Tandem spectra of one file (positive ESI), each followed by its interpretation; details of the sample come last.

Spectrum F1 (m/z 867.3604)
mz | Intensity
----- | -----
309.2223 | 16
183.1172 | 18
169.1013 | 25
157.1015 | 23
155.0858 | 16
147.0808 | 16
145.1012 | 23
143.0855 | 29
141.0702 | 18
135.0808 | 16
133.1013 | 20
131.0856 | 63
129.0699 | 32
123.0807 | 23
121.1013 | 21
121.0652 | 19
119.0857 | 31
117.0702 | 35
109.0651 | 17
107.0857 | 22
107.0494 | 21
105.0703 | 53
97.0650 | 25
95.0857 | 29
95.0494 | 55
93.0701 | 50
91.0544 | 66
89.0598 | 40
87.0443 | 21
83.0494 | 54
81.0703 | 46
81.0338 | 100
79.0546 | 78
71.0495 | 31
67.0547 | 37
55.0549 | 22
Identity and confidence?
By mass alone: 169.1013 C13H13+, 157.1015 C12H13+, 155.0858 C12H11+, 145.1012 C11H13+, 143.0855 C11H11+, 141.0702 C11H9+, 131.0856 C10H11+, 129.0699 C10H9+, 121.1013 C9H13+, 119.0857 C9H11+, 117.0702 C9H9+, 107.0857 C8H11+, 105.0703 C8H9+, 95.0857 C7H11+, 93.0701 C7H9+, 91.0544 C7H7+, 89.0598 C4H9O2+, 87.0443 C4H7O2+, 81.0703 C6H9+, 79.0546 C6H7+, 71.0495 C4H7O+, 67.0547 C5H7+, 55.0549 C4H7+. Often a marker: 91.0544 (benzyl or tropylium), 89.0598 (polyethylene glycol unit); isomers are possible. Eluted at 5.6 min.

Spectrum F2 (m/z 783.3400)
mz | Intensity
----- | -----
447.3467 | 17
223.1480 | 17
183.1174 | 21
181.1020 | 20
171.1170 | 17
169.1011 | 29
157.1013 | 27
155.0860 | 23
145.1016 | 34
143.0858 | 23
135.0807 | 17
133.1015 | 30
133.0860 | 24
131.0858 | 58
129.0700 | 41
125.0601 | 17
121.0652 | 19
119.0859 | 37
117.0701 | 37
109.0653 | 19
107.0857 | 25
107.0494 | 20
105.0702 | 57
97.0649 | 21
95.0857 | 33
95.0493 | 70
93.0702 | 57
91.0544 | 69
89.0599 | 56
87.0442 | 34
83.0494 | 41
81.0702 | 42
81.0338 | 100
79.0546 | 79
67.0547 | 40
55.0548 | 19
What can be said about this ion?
By mass alone: 171.1170 C13H15+, 169.1011 C13H13+, 157.1013 C12H13+, 155.0860 C12H11+, 145.1016 C11H13+, 143.0858 C11H11+, 131.0858 C10H11+, 129.0700 C10H9+, 119.0859 C9H11+, 117.0701 C9H9+, 109.0653 C7H9O+, 107.0857 C8H11+, 105.0702 C8H9+, 95.0857 C7H11+, 93.0702 C7H9+, 91.0544 C7H7+, 89.0599 C4H9O2+, 87.0442 C4H7O2+, 81.0702 C6H9+, 79.0546 C6H7+, 67.0547 C5H7+, 55.0548 C4H7+. Often a marker: 91.0544 (benzyl or tropylium), 89.0599 (polyethylene glycol unit); isomers are possible. Eluted at 5.6 min.

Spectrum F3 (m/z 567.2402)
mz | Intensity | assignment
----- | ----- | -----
567.2357 | 45 | C26H40NaO12+ (precursor)
507.2231 | 18 | 
387.1765 | 16 | C20H28NaO6+
327.1579 | 21 | C18H24NaO4+
269.2122 | 28 | C16H29O3+
267.1353 | 22 | C16H20NaO2+
241.1807 | 17 | C14H25O3+
197.1539 | 68 | C12H21O2+
185.1330 | 30 | C14H17+
145.1016 | 20 | C11H13+
143.0861 | 23 | C11H11+
133.1017 | 17 | 
133.0860 | 42 | 
131.0854 | 28 | C10H11+
129.0701 | 21 | C10H9+
121.1014 | 16 | C9H13+
119.0858 | 24 | C9H11+
117.0701 | 10 | C9H9+
109.1015 | 17 | C8H13+
107.0859 | 25 | C8H11+
105.0701 | 25 | C8H9+
97.0649 | 10 | C6H9O+
95.0857 | 27 | C7H11+
95.0494 | 26 | C6H7O+
93.0699 | 26 | C7H9+
91.0544 | 24 | C7H7+
89.0600 | 100 | C4H9O2+
87.0443 | 40 | C4H7O2+
83.0494 | 17 | C5H7O+
81.0703 | 38 | C6H9+
81.0339 | 24 | C5H5O+
79.0544 | 29 | C6H7+
73.0288 | 21 | C3H5O2+
71.0495 | 10 | C4H7O+
67.0547 | 17 | C5H7+
55.0548 | 20 | C4H7+
Best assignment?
Ion formula probably C26H40NaO12+. Eluted at 5.6 min.

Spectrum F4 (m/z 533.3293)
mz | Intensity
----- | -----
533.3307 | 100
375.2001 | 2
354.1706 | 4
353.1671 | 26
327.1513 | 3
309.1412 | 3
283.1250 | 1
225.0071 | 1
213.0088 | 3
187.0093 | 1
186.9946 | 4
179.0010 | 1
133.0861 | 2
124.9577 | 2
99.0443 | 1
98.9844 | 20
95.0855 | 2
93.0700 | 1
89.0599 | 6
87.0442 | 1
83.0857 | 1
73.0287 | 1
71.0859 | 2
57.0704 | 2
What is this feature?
Ion formula probably C27H49O10+. The call may need more than this one scan. Eluted at 5.6 min.

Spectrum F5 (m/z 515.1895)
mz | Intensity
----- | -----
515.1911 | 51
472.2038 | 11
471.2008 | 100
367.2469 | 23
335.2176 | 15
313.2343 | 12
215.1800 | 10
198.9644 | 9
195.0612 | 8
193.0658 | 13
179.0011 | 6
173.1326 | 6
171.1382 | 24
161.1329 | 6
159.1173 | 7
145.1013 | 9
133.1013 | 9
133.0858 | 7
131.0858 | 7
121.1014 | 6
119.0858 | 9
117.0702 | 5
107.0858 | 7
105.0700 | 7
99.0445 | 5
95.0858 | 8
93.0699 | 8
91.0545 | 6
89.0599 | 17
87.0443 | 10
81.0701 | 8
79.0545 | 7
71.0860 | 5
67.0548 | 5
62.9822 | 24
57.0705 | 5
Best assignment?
Mass differences fit CO2 to 471.2008. By mass alone: 173.1326 C13H17+, 161.1329 C12H17+, 159.1173 C12H15+, 145.1013 C11H13+, 131.0858 C10H11+, 121.1014 C9H13+, 119.0858 C9H11+, 117.0702 C9H9+, 107.0858 C8H11+, 105.0700 C8H9+, 95.0858 C7H11+, 93.0699 C7H9+, 91.0545 C7H7+, 89.0599 C4H9O2+, 87.0443 C4H7O2+, 81.0701 C6H9+, 79.0545 C6H7+. Often a marker: 89.0599 (polyethylene glycol unit); isomers are possible. Eluted at 5.6 min.

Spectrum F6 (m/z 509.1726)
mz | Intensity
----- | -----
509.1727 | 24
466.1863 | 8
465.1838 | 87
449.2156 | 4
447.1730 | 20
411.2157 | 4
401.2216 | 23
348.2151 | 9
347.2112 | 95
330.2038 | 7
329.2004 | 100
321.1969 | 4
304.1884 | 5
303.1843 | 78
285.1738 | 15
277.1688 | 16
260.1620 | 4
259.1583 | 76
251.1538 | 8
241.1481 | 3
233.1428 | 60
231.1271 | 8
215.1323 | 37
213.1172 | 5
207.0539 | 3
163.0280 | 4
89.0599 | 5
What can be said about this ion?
Mass differences fit CO2 to 465.1838. By mass alone: 89.0599 C4H9O2+. Eluted at 5.6 min.

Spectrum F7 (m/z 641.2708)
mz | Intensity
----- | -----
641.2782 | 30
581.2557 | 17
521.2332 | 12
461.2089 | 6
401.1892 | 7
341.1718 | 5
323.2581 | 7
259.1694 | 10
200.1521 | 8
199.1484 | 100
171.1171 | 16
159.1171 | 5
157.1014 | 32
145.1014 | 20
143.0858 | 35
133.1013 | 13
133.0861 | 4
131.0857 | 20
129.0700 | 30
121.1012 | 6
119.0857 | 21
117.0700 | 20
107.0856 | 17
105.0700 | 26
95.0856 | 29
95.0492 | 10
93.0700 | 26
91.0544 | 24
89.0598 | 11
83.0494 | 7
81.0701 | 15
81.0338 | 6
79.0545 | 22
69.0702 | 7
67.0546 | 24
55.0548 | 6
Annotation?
By mass alone: 171.1171 C13H15+, 157.1014 C12H13+, 145.1014 C11H13+, 143.0858 C11H11+, 131.0857 C10H11+, 129.0700 C10H9+, 121.1012 C9H13+, 119.0857 C9H11+, 117.0700 C9H9+, 107.0856 C8H11+, 105.0700 C8H9+, 95.0856 C7H11+, 93.0700 C7H9+, 91.0544 C7H7+, 89.0598 C4H9O2+, 81.0701 C6H9+, 79.0545 C6H7+, 69.0702 C5H9+, 67.0546 C5H7+, 55.0548 C4H7+. Often a marker: 91.0544 (benzyl or tropylium); isomers are possible. Formula candidates: C31H46O12P+ (score 0.10, explains 100%). Eluted at 5.6 min.

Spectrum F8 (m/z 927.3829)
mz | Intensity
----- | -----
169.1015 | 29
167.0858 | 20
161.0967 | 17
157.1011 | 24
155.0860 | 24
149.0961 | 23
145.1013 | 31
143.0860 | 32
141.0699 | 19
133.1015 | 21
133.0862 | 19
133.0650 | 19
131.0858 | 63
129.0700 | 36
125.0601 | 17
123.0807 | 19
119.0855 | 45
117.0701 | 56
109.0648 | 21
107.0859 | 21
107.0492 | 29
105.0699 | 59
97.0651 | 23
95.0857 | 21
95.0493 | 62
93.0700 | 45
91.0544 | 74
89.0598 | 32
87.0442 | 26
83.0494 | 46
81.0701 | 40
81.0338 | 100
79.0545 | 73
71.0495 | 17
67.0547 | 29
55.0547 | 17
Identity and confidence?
By mass alone: 169.1015 C13H13+, 157.1011 C12H13+, 155.0860 C12H11+, 145.1013 C11H13+, 143.0860 C11H11+, 141.0699 C11H9+, 131.0858 C10H11+, 129.0700 C10H9+, 119.0855 C9H11+, 117.0701 C9H9+, 107.0859 C8H11+, 105.0699 C8H9+, 95.0857 C7H11+, 93.0700 C7H9+, 91.0544 C7H7+, 89.0598 C4H9O2+, 87.0442 C4H7O2+, 81.0701 C6H9+, 79.0545 C6H7+, 71.0495 C4H7O+, 67.0547 C5H7+, 55.0547 C4H7+. Often a marker: 91.0544 (benzyl or tropylium), 89.0598 (polyethylene glycol unit); isomers are possible. Eluted at 5.6 min.

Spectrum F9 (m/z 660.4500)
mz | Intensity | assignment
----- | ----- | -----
186.1573 | 5 | 
185.1539 | 100 | C11H21O2+ from *CCOC(=O)CCCCCCCC
133.0862 | 11 | 
89.0599 | 20 | C4H9O2+ from *CCOCCO
87.0443 | 4 | C4H7O2+
81.0338 | 3 | 
Which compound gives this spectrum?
[M+NH4]+ of C31H62O13, probably CCCCCCCCC(=O)OCCOCCOCCOCCOCCOCCOCCOCCOCCOCCOCCO. Class: Fatty Acyls. Eluted at 5.7 min.
Ranked candidates for C31H62O13 [M+NH4]+: CCCCCCCCC(=O)OCCOCCOCCOCCOCCOCCOCCOCCOCCOCCOCCO, p=0.71; something else, p=0.29

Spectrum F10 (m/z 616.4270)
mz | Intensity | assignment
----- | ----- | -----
186.1574 | 5 | 
185.1540 | 100 | C11H21O2+
133.0862 | 12 | 
95.0494 | 3 | 
89.0599 | 21 | C4H9O2+
87.0442 | 4 | C4H7O2+
81.0701 | 4 | 
Identity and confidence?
[M+NH4]+ of C29H58O12; best candidate, uncertain: CCCCCCCCC(=O)OCCOCCOCCOCCOCCOCCOCCOCCOCCOCCO. Eluted at 5.7 min.
Ranked candidates for C29H58O12 [M+NH4]+: CCCCCCCCC(=O)OCCOCCOCCOCCOCCOCCOCCOCCOCCOCCO, p=0.62; something else, p=0.38

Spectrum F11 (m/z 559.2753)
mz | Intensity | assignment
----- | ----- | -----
515.2267 | 5 | 
259.1696 | 13 | C17H23O2+
225.0068 | 8 | 
206.9961 | 5 | 
200.1517 | 9 | 
199.1484 | 100 | C15H19+
179.0011 | 22 | 
171.1381 | 4 | 
171.1170 | 10 | C13H15+
157.1015 | 24 | C12H13+
145.1014 | 11 | C11H13+
143.0858 | 27 | C11H11+
133.1013 | 7 | 
133.0862 | 4 | 
131.0857 | 9 | C10H11+
129.0700 | 25 | C10H9+
119.0857 | 11 | C9H11+
117.0700 | 12 | C9H9+
107.0856 | 10 | C8H11+
105.0700 | 17 | C8H9+
99.0442 | 7 | C5H7O2+
95.0856 | 23 | C7H11+
93.0700 | 14 | C7H9+
91.0543 | 16 | C7H7+
89.0599 | 14 | C4H9O2+
85.1014 | 6 | C6H13+
81.0701 | 4 | C6H9+
79.0545 | 11 | C6H7+
71.0859 | 6 | C5H11+
69.0703 | 6 | C5H9+
67.0547 | 16 | C5H7+
57.0704 | 5 | C4H9+
55.0548 | 3 | 
Identity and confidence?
Ion formula probably C27H43O12+. Eluted at 5.7 min.

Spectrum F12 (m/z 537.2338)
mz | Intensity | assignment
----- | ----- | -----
457.2775 | 9 | C22H42NaO8+ loss of SO3
440.2705 | 11 | 
439.2672 | 100 | C22H40NaO7+ loss of H2O4S
411.2722 | 9 | C21H40NaO6+
358.2651 | 7 | 
357.2617 | 81 | 
What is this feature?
Ion formula probably C22H42NaO11S+. Eluted at 5.7 min.
Ranked candidates for C22H42O11S [M+Na]+: CCCCCCCCCCOCCOCCOCCOCCOC(=O)C(CC(=O)O)S(=O)(=O)O (in silico), p=0.06; O=C(CC(C(=O)O)S(=O)(=O)O)OCCCCCCCCCCCCOCCOCCOCCO, p=0.04; something else, p=0.90

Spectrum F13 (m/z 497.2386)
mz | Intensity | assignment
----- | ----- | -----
437.2108 | 20 | 
377.1926 | 13 | C19H30NaO6+
317.1726 | 11 | C17H26NaO4+
257.1908 | 8 | C18H25O+
241.1802 | 23 | C14H25O3+
206.9961 | 41 | 
199.1486 | 15 | C15H19+
197.1539 | 12 | C12H21O2+
185.1539 | 40 | C11H21O2+
183.1175 | 8 | C14H15+
179.0010 | 11 | 
175.1482 | 19 | C13H19+
171.1382 | 13 | C10H19O2+
157.1014 | 8 | C12H13+
147.1169 | 10 | C11H15+
145.1017 | 9 | C11H13+
143.0855 | 9 | C11H11+
143.0341 | 12 | C6H7O4+
135.0114 | 10 | 
133.1014 | 20 | 
133.0863 | 9 | 
131.0858 | 10 | C10H11+
119.0857 | 20 | C9H11+
107.0858 | 10 | C8H11+
105.0701 | 14 | C8H9+
99.0442 | 100 | C5H7O2+
95.0856 | 17 | C7H11+
93.0700 | 14 | C7H9+
91.0543 | 14 | C7H7+
89.0599 | 55 | C4H9O2+
85.1014 | 25 | C6H13+
81.0701 | 13 | C6H9+
79.0546 | 8 | C6H7+
71.0859 | 24 | C5H11+
67.0546 | 9 | C5H7+
57.0704 | 23 | C4H9+
Best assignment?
Ion formula probably C23H38NaO10+. Another ion of the same compound would help confirm this. Eluted at 5.7 min.

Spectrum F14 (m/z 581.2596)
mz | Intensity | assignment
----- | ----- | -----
563.2495 | 9 | C24H44NaO11S+ loss of H2O
501.3057 | 4 | 
499.2882 | 5 | C24H44NaO9+ loss of H2O3S
484.2967 | 11 | 
483.2935 | 80 | C24H44NaO8+ loss of H2O4S
456.3023 | 8 | 
455.2983 | 65 | C23H44NaO7+
402.2919 | 9 | 
401.2878 | 100 | 
401.1907 | 22 | 
400.1928 | 4 | 
357.1616 | 6 | 
343.1362 | 4 | 
269.2109 | 3 | 
261.1308 | 4 | 
217.0061 | 3 | 
190.9900 | 4 | 
133.0860 | 8 | 
131.0856 | 6 | C10H11+
107.0857 | 4 | C8H11+
105.0700 | 4 | C8H9+
95.0858 | 4 | C7H11+
95.0493 | 4 | C6H7O+
93.0701 | 4 | C7H9+
89.0598 | 15 | C4H9O2+
87.0442 | 6 | C4H7O2+
83.0494 | 4 | 
81.0700 | 6 | C6H9+
81.0337 | 4 | C5H5O+
79.0545 | 5 | C6H7+
71.0496 | 3 | 
67.0547 | 4 | C5H7+
Best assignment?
Ion C24H46NaO12S+, likely [M+Na]+ of C24H46O12S; structure open. Eluted at 5.7 min.

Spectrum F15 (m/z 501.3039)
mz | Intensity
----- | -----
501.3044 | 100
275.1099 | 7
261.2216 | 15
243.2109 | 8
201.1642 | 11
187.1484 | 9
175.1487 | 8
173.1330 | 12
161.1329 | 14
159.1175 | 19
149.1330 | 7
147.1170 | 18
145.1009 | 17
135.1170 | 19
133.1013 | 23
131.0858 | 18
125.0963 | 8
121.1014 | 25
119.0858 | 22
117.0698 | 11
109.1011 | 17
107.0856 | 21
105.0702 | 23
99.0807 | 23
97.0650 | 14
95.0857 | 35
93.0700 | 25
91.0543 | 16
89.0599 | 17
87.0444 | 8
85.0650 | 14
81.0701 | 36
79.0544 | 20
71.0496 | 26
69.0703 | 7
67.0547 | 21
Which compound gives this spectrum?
By mass alone: 173.1330 C13H17+, 161.1329 C12H17+, 159.1175 C12H15+, 149.1330 C11H17+, 147.1170 C11H15+, 145.1009 C11H13+, 135.1170 C10H15+, 131.0858 C10H11+, 121.1014 C9H13+, 119.0858 C9H11+, 117.0698 C9H9+, 109.1011 C8H13+, 107.0856 C8H11+, 105.0702 C8H9+, 95.0857 C7H11+, 93.0700 C7H9+, 91.0543 C7H7+, 89.0599 C4H9O2+, 87.0444 C4H7O2+, 81.0701 C6H9+, 79.0544 C6H7+, 71.0496 C4H7O+, 69.0703 C5H9+, 67.0547 C5H7+. Often a marker: 91.0543 (benzyl or tropylium), 89.0599 (polyethylene glycol unit); isomers are possible. Formula candidates: C26H45O9+ (score 0.32, explains 100%). Eluted at 5.7 min.

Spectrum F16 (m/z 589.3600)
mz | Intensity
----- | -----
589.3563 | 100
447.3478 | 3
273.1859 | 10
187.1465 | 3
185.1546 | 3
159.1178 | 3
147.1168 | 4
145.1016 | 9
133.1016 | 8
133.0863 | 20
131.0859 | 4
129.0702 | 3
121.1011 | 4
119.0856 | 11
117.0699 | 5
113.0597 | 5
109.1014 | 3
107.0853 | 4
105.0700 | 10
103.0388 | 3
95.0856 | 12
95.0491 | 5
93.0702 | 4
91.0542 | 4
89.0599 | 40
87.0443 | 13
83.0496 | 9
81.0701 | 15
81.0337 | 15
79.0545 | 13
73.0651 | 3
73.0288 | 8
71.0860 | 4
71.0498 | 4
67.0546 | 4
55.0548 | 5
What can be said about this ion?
By mass alone: 159.1178 C12H15+, 147.1168 C11H15+, 145.1016 C11H13+, 131.0859 C10H11+, 129.0702 C10H9+, 121.1011 C9H13+, 119.0856 C9H11+, 117.0699 C9H9+, 109.1014 C8H13+, 107.0853 C8H11+, 105.0700 C8H9+, 103.0388 C4H7O3+, 95.0856 C7H11+, 93.0702 C7H9+, 91.0542 C7H7+, 89.0599 C4H9O2+, 87.0443 C4H7O2+, 83.0496 C5H7O+, 81.0701 C6H9+, 79.0545 C6H7+, 73.0288 C3H5O2+, 71.0860 C5H11+, 71.0498 C4H7O+, 67.0546 C5H7+, 55.0548 C4H7+. Often a marker: 89.0599 (polyethylene glycol unit); isomers are possible. Formula candidates: C30H53O11+ (score 0.21, explains 100%). Eluted at 5.7 min.

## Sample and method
Instrument: Q Exactive
Study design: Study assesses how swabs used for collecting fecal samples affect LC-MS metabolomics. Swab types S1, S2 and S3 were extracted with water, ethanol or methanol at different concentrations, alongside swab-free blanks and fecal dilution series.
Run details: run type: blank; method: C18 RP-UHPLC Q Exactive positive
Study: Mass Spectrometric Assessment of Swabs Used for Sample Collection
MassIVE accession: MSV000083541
